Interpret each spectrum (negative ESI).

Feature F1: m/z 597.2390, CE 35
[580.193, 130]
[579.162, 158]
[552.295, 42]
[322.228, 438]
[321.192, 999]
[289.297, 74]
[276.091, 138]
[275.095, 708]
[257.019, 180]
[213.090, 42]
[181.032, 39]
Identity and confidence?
Formula candidates: C30H37N4O7S- 0.12. RT = 67.2 min

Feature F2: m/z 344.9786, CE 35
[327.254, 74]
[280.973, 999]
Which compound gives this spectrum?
Formula candidates: C16H11BrClN2- 0.16. RT = 67.0 min

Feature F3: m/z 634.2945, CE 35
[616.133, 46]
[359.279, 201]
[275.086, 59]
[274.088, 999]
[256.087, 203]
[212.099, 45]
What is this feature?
Unknown. RT = 67.3 min

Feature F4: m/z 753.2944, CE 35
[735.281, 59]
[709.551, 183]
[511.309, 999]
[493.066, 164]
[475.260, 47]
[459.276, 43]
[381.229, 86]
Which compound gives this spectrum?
Formula candidates: C42H46N2O9P- 0.17. RT = 67.4 min

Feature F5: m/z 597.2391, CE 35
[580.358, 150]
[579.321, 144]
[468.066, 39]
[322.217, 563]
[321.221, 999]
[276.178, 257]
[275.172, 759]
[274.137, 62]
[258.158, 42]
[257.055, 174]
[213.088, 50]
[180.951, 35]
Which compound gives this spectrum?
Formula candidates: C30H37N4O7S- 0.12. RT = 67.2 min

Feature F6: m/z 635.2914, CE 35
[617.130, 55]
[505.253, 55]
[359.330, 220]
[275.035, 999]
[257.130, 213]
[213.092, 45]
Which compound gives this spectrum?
Formula candidates: C23H48N4O14P- 0.41. RT = 67.2 min

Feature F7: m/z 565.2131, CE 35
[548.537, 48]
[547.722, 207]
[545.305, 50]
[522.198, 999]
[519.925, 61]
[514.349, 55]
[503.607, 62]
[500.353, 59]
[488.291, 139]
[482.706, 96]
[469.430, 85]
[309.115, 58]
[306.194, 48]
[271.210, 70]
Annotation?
Formula candidates: C18H38N4O14P- 0.10. RT = 67.7 min

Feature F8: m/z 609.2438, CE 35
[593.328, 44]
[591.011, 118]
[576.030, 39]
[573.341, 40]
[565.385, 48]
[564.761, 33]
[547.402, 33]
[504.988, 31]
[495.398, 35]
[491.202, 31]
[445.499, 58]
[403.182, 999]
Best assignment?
Formula candidates: C33H35F2N2O7- 0.96. If right, neutral C33H36F2N2O7, [M-H]-. RT = 67.1 min

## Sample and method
Listed for the study as a whole: Petroselinum crispum, blank sample
Acquired on: LTQ-FT (Thermo Fisher Scientific)
Run details: organism: Petroselinum crispum; treatment: cultivation shelf grown, 15N labeled; tissue: root; cultivar: Paramount
Data set: LC-MS analysis of parsley
Repository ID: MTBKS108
